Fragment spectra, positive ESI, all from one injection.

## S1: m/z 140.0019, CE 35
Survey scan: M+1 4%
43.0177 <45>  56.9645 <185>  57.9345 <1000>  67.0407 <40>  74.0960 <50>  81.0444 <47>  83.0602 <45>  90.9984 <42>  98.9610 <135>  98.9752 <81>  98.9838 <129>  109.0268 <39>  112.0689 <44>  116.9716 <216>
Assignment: Reads as inorganic or metal-containing ion. Observed at 9.6 min.

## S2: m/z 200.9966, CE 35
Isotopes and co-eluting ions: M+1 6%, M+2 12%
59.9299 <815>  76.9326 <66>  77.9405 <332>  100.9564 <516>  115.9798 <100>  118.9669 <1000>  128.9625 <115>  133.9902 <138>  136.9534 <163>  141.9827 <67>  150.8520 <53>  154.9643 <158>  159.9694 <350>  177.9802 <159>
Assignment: Reads as inorganic or metal-containing ion. Observed at 9.6 min.

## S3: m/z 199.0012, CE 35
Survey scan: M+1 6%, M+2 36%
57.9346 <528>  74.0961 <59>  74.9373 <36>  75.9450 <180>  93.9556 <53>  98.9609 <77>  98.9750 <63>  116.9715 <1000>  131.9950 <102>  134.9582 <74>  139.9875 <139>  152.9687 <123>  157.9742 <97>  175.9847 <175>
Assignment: Reads as inorganic or metal-containing ion. Observed at 9.6 min.

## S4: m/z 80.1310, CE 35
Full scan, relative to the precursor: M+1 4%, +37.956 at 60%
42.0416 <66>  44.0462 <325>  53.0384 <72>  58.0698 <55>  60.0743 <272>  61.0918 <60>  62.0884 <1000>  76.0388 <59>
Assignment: No formula scored well. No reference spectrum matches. Observed at 9.6 min.

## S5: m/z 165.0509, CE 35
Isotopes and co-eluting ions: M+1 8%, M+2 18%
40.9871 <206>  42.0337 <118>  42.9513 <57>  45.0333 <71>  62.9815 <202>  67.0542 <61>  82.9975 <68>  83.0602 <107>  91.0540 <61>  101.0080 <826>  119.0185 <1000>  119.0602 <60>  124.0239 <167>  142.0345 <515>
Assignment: Likely magnesium adduct ion: MgC6H9N2O2+. Observed at 9.6 min.

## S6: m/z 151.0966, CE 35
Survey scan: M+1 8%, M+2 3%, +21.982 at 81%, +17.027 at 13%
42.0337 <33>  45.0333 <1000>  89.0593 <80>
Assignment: Likely Triethylene glycol, OCCOCCOCCO (C6H14O4, [M+H]+). Class: Organooxygen compounds. Observed at 9.6 min.
Peak formulas, by exact mass: 45.0333 C2H5O+ | 89.0593 C4H9O2+ from *CCOCCO
Ranked candidates for C6H14O4 [M+H]+: Triethylene glycol, OCCOCCOCCO, p=0.77 | other, p=0.23

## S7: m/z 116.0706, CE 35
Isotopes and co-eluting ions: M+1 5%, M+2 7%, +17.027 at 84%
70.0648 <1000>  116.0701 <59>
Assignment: Likely formula C5H9NO2 ([M+H]+, ion C5H10NO2+). Class: Carboxylic acids and derivatives. This scan alone may not settle the call. Observed at 9.6 min.
Peak formulas, by exact mass: 70.0648 C4H8N+ | 116.0701 precursor
Ranked candidates for C5H9NO2 [M+H]+: Proline, O=C(O)C1CCCN1, p=0.29 | other, p=0.71

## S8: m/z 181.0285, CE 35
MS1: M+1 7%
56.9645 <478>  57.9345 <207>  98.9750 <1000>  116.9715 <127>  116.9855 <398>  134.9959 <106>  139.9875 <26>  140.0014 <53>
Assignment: Reads as inorganic or metal-containing ion. Observed at 9.6 min.

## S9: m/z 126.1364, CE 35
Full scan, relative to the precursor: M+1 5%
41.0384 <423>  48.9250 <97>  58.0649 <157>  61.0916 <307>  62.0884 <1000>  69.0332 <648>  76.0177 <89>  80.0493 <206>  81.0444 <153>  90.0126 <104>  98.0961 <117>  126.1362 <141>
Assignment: No formula scored well. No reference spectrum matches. Observed at 9.6 min.

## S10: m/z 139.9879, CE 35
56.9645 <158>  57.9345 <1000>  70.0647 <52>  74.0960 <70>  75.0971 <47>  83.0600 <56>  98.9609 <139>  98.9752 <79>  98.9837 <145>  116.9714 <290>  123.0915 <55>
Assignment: Reads as inorganic or metal-containing ion. The spectrum may be mixed. Observed at 9.6 min.

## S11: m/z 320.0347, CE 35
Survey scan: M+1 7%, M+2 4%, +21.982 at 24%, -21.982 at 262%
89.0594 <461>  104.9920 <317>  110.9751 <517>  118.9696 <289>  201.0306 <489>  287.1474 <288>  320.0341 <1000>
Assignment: [M+Na]+ of C8H15N3O5S2; probably Cystinylglycine, NC(CSSCC(N)C(=O)NCC(=O)O)C(=O)O or a near isomer. Class: Carboxylic acids and derivatives. This scan alone may not settle the call. Observed at 9.6 min.
Peak formulas, by exact mass: 89.0594 C4H9O2+ | 110.9751 CH3O4S+ | 201.0306 C5H10N2NaO3S+ | 320.0341 precursor
Ranked candidates for C8H15N3O5S2 [M+Na]+: Cystinylglycine, NC(CSSCC(N)C(=O)NCC(=O)O)C(=O)O, p=0.78 | other, p=0.22

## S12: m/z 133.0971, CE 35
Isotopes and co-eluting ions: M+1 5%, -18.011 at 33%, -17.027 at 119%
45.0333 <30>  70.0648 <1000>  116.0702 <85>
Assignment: Likely Ornithine, NCCCC(N)C(=O)O (C5H12N2O2, [M+H]+). Class: Carboxylic acids and derivatives. Observed at 9.6 min.
Peak formulas, by exact mass: 70.0648 C4H8N+ | 116.0702 C5H10NO2+
Ranked candidates for C5H12N2O2 [M+H]+: Ornithine, NCCCC(N)C(=O)O, p=0.83 | other, p=0.17

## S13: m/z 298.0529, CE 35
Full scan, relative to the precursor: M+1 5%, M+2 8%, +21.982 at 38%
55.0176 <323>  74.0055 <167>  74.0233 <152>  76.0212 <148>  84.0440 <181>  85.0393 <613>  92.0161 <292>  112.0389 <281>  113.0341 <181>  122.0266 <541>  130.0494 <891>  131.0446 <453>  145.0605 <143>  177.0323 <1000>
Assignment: [M+H]+ of C8H15N3O5S2; probably Cystinylglycine, NC(CSSCC(N)C(=O)NCC(=O)O)C(=O)O or a near isomer. Class: Carboxylic acids and derivatives. Observed at 9.6 min.
Peak formulas, by exact mass: 55.0176 C3H3O+ | 74.0055 C2H4NS+ | 74.0233 C2H4NO2+ | 76.0212 C2H6NS+ | 84.0440 C4H6NO+ | 85.0393 C3H5N2O+ | 92.0161 C2H6NOS+ | 112.0389 C5H6NO2+ | 113.0341 C4H5N2O2+ | 122.0266 C3H8NO2S+ | 130.0494 C5H8NO3+ | 131.0446 C4H7N2O3+ | 145.0605 C5H9N2O3+ | 177.0323 C5H9N2O3S+
Ranked candidates for C8H15N3O5S2 [M+H]+: Cystinylglycine, NC(CSSCC(N)C(=O)NCC(=O)O)C(=O)O, p=0.83 | NCC(=O)NC(CSSCC(N)C(=O)O)C(=O)O, p=0.04 | other, p=0.13

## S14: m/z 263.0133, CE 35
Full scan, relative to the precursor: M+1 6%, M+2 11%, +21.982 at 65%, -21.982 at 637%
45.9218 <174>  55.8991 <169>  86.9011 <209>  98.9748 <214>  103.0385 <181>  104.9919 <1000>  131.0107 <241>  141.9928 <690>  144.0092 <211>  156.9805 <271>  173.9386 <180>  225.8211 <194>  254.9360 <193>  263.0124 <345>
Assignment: Tentatively Cystine, NC(CSSCC(N)C(=O)O)C(=O)O or a related isomer (C6H12N2O4S2, [M+Na]+). Observed at 9.6 min.
Peak formulas, by exact mass: 98.9748 H3O4S+ | 103.0385 C4H7O3+ | 141.9928 C3H5NNaO2S+ | 144.0092 C3H7NNaO2S+ | 263.0124 precursor
Ranked candidates for C6H12N2O4S2 [M+Na]+: Cystine, NC(CSSCC(N)C(=O)O)C(=O)O, p=0.45 | other, p=0.55

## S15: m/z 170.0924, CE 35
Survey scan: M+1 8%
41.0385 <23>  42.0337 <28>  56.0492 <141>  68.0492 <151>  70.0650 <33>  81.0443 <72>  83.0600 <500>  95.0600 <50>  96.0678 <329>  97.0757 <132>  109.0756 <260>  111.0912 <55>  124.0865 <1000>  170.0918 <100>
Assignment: Likely 1-Methyl-L-histidine, Cn1cnc(CC(N)C(=O)O)c1 (C7H11N3O2, [M+H]+). Class: Carboxylic acids and derivatives. Observed at 9.6 min.
Peak formulas, by exact mass: 56.0492 C3H6N+ | 68.0492 C4H6N+ | 81.0443 C4H5N2+ from *c1cn(C)cn1 | 83.0600 C4H7N2+ from *c1cn(C)cn1 | 95.0600 C5H7N2+ from *Cc1cn(C)cn1 | 97.0757 C5H9N2+ from *Cc1cn(C)cn1 | 109.0756 C6H9N2+ | 111.0912 C6H11N2+ | 124.0865 C6H10N3+ | 170.0918 precursor
Ranked candidates for C7H11N3O2 [M+H]+: 1-Methyl-L-histidine, Cn1cnc(CC(N)C(=O)O)c1, p=0.88 | other, p=0.12

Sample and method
Sample origin: Homo sapiens
Mass spectrometer: Thermo Orbitrap Fusion Lumos Tribrid
This injection: treatment: CD19 CAR T cell therapy; method: HILIC positive; clinical group: leukemia, short-term responder to CD19 CAR T therapy; time: day 28 after CAR T infusion; material: bone marrow serum; sample source: Bone marrow serum
Project: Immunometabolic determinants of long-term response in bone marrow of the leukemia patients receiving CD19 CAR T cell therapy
